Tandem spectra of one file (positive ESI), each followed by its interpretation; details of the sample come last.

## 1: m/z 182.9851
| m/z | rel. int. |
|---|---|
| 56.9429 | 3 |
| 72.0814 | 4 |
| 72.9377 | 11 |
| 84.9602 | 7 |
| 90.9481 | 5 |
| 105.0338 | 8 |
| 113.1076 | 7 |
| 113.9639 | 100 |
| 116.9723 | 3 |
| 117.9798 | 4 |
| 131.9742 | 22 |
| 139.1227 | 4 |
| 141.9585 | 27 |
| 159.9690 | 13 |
Likely inorganic or metal-containing ion. Confidence 0.80. Retention 4.8 min.

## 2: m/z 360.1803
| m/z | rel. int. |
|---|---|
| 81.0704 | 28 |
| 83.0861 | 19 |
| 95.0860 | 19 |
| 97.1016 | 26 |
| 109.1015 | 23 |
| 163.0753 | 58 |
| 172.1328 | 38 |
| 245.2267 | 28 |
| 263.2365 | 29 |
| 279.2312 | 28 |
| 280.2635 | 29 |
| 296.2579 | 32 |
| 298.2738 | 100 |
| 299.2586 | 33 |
Best ion formula, uncertain: C20H26NO5+. Confidence 0.63. Retention 4.7 min.
Peak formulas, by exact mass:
  81.0704 C6H9+
  83.0861 C6H11+
  95.0860 C7H11+
  97.1016 C7H13+
  109.1015 C8H13+
  163.0753 C10H11O2+
  172.1328 C9H18NO2+

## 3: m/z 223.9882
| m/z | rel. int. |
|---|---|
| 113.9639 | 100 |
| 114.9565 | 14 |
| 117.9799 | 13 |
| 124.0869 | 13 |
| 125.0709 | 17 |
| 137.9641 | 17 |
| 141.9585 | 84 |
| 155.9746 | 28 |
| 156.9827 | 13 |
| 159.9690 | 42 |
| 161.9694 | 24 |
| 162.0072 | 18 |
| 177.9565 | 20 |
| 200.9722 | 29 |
Likely inorganic or metal-containing ion. Confidence 0.80. Retention 5.1 min.

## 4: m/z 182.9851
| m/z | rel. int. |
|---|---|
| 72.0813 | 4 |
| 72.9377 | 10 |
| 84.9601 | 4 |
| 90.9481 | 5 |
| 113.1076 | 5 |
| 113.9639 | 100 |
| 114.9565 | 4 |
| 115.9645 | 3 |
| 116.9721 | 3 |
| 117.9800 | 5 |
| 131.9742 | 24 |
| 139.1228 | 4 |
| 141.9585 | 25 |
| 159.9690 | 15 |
Likely inorganic or metal-containing ion. Confidence 0.80. Retention 5.1 min.

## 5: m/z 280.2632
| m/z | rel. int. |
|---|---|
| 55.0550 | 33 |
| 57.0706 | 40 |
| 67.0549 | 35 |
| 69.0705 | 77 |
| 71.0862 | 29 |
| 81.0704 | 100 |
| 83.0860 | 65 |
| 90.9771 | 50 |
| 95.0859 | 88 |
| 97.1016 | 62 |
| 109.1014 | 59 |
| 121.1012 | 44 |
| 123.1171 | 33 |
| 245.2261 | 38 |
A weak lead: FA 18:2 amide, C18H33NO, [M+H]+. Confidence 0.66. Retention 5.1 min.
Peak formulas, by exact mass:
  55.0550 C4H7+
  57.0706 C4H9+
  67.0549 C5H7+
  69.0705 C5H9+
  71.0862 C5H11+
  81.0704 C6H9+
  83.0860 C6H11+
  95.0859 C7H11+
  97.1016 C7H13+
  109.1014 C8H13+
  121.1012 C9H13+
  123.1171 C9H15+
  245.2261 C18H29+ (H2O + NH3 lost)

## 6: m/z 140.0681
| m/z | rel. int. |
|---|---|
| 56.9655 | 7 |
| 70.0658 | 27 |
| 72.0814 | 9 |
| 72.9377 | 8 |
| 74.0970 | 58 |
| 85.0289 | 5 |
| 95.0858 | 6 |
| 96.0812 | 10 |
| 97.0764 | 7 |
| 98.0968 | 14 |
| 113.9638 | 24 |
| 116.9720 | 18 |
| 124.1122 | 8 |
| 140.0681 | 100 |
No confident formula. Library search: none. Retention 5.1 min.

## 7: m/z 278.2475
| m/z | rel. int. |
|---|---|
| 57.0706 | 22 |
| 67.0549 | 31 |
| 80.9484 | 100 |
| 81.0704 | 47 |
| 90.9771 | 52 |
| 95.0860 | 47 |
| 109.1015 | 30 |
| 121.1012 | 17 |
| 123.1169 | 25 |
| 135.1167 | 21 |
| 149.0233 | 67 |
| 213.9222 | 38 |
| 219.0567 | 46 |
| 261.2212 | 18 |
Best ion formula, uncertain: C18H32NO+. Confidence 0.88. Retention 4.9 min.
Peak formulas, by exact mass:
  57.0706 C4H9+
  67.0549 C5H7+
  81.0704 C6H9+
  95.0860 C7H11+
  109.1015 C8H13+
  121.1012 C9H13+
  123.1169 C9H15+
  135.1167 C10H15+
  261.2212 C18H29O+ (NH3 lost)

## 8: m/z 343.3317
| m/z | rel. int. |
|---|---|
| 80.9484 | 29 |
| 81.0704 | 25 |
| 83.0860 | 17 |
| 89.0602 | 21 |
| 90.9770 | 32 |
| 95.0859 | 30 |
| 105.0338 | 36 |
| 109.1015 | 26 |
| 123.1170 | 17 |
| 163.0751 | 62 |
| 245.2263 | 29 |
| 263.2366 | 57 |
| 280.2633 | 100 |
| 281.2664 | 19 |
Ranked ion formulas (unconfirmed): C20H43N2O2+ (score 0.28, explains 65%). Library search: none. Retention 5.2 min.

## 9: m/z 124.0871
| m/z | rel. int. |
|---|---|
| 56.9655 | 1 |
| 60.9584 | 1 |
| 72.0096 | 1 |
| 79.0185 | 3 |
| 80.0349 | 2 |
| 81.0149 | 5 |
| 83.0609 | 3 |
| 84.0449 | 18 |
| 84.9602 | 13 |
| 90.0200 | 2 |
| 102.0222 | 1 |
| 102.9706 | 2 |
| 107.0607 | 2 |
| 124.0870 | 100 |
Best ion formula, uncertain: C6H10N3+. A better scan would help confirm this. Retention 4.8 min.

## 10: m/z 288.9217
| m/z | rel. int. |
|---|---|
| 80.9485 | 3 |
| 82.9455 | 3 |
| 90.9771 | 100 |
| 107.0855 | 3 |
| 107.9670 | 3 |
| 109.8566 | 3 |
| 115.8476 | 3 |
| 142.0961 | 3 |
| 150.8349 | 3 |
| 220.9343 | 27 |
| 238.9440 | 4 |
Likely inorganic or metal-containing ion. Confidence 0.80. Retention 5.0 min.

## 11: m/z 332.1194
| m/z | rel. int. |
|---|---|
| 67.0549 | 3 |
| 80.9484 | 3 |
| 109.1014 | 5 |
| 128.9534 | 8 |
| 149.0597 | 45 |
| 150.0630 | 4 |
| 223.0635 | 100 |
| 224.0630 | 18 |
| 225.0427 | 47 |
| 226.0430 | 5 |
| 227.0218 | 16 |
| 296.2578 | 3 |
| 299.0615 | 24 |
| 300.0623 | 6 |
Likely siloxane background ion. Confidence 0.95. Retention 4.7 min.

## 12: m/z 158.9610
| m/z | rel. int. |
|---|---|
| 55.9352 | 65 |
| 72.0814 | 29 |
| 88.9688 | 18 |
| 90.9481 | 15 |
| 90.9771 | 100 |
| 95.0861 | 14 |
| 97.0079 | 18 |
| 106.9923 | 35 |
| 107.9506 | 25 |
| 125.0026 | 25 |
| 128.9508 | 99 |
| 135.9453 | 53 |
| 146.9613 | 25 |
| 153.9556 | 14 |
Likely inorganic or metal-containing ion. Confidence 0.80. Retention 5.1 min.

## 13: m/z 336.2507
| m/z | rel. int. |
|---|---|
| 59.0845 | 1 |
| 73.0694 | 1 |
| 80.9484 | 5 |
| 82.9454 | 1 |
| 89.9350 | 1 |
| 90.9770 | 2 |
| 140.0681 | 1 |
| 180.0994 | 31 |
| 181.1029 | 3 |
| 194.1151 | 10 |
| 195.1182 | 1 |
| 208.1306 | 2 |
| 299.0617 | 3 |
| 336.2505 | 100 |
Best ion formula, uncertain: C18H35NNaO3+. A better scan would help confirm this. Confidence 0.69. Retention 4.7 min.
Peak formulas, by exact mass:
  180.0994 C8H15NNaO2+
  194.1151 C9H17NNaO2+
  208.1306 C10H19NNaO2+
  336.2505 C18H35NNaO3+ (precursor)

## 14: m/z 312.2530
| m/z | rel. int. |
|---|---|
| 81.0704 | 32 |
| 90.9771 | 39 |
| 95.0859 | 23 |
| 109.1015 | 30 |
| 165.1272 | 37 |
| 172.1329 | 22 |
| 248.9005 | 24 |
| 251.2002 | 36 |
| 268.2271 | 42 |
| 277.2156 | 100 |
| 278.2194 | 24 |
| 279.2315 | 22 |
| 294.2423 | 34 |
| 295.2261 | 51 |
Ion formula C18H34NO3+; adduct and structure open. Confidence 1.00. Retention 4.7 min.
Peak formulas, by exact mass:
  81.0704 C6H9+
  95.0859 C7H11+
  109.1015 C8H13+
  165.1272 C11H17O+
  172.1329 C9H18NO2+
  251.2002 C16H27O2+ (C2H7NO lost)
  268.2271 C16H30NO2+ (C2H4O lost)
  294.2423 C18H32NO2+ (H2O lost)

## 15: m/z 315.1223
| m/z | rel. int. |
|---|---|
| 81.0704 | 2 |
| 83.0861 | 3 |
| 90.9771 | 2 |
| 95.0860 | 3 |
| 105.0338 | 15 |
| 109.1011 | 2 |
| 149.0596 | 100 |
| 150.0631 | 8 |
Likely Diethylene glycol dibenzoate, O=C(OCCOCCOC(=O)c1ccccc1)c1ccccc1 (C18H18O5, [M+H]+). Confidence 0.83. Retention 5.0 min.
Candidates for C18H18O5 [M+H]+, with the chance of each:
  83% Diethylene glycol dibenzoate, O=C(OCCOCCOC(=O)c1ccccc1)c1ccccc1
  17% not listed
Peak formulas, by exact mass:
  105.0338 C7H5O+ benzoyl
  149.0596 C9H9O2+ (piece *CCOC(=O)c1ccccc1)

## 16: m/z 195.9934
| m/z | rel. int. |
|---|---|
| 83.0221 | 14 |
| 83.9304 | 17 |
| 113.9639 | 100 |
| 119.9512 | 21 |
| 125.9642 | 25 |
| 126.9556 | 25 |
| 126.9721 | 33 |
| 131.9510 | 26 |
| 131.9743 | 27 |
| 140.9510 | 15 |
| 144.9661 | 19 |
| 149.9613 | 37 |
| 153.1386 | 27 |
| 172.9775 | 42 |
Likely inorganic or metal-containing ion. Confidence 0.80. Retention 5.1 min.

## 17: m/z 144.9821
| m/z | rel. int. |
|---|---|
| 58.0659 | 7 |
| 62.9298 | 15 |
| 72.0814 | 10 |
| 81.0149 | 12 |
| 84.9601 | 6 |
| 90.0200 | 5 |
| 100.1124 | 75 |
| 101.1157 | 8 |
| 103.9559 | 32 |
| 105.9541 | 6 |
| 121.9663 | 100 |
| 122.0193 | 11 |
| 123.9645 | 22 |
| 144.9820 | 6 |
Likely inorganic or metal-containing ion. A better scan would help confirm this. Confidence 0.78. Retention 5.0 min.

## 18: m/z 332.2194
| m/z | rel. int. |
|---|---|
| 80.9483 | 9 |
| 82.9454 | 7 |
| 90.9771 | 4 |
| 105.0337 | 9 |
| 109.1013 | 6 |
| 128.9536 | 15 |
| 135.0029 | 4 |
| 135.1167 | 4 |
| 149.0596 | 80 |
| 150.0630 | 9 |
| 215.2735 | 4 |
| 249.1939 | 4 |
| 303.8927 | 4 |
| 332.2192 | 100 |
Best ion formula, uncertain: C18H31NNaO3+. A better scan would help confirm this. Confidence 0.79. Retention 4.8 min.
Peak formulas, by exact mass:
  105.0337 C7H5O+
  109.1013 C8H13+
  135.1167 C10H15+
  149.0596 C9H9O2+
  332.2192 C18H31NNaO3+ (precursor)

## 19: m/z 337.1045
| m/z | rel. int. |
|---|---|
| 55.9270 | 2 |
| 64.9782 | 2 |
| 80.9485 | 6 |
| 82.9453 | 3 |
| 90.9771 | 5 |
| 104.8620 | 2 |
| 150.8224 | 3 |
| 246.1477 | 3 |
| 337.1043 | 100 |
Best ion formula, uncertain: C18H18NaO5+. A better scan would help confirm this. Retention 5.0 min.

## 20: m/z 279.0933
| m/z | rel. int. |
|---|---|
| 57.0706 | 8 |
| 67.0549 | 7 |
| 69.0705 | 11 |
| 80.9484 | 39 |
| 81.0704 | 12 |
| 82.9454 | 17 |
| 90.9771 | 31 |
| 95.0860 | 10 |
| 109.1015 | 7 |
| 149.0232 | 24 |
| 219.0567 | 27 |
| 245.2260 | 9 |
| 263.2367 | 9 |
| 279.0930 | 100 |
Ion formula C18H16OP+; adduct and structure open. Much of the strong signal is not assigned to this ion. Retention 4.7 min.

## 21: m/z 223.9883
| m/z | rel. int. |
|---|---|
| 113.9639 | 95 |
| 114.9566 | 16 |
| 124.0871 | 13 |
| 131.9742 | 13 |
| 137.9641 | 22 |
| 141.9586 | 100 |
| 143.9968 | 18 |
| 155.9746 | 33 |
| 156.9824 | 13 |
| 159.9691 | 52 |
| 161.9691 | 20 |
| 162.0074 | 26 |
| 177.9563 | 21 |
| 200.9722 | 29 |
Likely inorganic or metal-containing ion. Confidence 0.80. Retention 4.8 min.

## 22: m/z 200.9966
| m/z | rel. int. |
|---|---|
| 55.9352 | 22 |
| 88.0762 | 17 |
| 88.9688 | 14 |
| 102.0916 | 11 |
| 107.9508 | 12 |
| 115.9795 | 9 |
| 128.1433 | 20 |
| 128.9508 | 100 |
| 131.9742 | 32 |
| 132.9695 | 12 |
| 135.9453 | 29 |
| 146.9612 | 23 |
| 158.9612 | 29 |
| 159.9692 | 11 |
Likely inorganic or metal-containing ion. Confidence 0.80. Retention 5.2 min.

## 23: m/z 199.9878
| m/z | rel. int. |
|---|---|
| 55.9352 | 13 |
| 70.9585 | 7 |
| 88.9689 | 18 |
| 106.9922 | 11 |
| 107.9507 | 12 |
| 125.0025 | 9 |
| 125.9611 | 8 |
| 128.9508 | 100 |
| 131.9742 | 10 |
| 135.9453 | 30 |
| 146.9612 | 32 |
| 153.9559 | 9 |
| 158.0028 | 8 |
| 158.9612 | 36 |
Likely inorganic or metal-containing ion. Confidence 0.80. Retention 4.8 min.

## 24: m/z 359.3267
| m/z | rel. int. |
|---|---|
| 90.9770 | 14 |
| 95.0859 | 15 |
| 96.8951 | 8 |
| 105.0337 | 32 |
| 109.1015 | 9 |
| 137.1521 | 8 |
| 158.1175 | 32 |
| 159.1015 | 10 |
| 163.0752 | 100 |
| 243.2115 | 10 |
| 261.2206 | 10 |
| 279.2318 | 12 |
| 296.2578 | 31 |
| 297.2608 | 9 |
Best ion formula, uncertain: C20H43N2O3+. Another ion of the same compound would help confirm this. Retention 4.7 min.

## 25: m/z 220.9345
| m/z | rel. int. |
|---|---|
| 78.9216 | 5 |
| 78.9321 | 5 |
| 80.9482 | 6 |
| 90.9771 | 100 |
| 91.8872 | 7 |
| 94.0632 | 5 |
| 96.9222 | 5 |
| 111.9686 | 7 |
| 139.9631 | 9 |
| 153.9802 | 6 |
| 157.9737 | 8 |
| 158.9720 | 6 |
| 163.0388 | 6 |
Likely inorganic or metal-containing ion. Confidence 0.80. Retention 4.7 min.

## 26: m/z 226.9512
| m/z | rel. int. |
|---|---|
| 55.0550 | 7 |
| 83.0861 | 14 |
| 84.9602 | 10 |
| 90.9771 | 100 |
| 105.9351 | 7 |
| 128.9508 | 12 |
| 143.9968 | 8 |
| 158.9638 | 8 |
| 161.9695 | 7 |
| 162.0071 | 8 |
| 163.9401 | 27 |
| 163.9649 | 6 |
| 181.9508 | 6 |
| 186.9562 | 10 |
Likely inorganic or metal-containing ion. Confidence 0.80. Retention 4.8 min.

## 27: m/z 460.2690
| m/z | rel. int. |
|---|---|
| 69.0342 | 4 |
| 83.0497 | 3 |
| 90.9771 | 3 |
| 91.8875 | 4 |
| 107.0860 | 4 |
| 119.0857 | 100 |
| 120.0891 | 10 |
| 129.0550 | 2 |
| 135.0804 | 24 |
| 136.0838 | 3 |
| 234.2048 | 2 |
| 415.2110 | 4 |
No confident formula. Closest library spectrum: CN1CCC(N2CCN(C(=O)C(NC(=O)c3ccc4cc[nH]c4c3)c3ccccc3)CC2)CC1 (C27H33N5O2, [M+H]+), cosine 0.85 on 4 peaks; too weak to name it. Retention 4.8 min.

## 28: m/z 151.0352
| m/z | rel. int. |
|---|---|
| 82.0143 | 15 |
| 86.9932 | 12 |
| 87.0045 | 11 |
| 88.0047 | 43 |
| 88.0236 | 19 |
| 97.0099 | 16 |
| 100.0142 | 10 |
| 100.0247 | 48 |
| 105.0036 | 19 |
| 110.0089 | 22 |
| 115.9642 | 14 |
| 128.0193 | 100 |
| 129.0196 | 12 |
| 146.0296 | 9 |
Likely magnesium adduct ion: MgC5H7N2O2+. A better scan would help confirm this. Confidence 0.77. Retention 5.0 min.

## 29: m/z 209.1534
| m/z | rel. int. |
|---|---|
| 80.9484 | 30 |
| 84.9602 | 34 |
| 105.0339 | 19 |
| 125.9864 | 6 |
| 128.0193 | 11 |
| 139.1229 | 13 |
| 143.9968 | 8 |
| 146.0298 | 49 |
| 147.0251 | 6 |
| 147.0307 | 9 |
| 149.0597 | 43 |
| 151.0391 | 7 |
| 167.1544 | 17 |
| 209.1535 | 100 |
Best ion formula, uncertain: C13H21O2+. A better scan would help confirm this. Much of the strong signal is not assigned to this ion. Retention 4.7 min.

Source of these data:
Mass spectrometer: Q Exactive
Study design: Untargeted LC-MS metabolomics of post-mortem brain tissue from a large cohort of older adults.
Run type: blank
Title: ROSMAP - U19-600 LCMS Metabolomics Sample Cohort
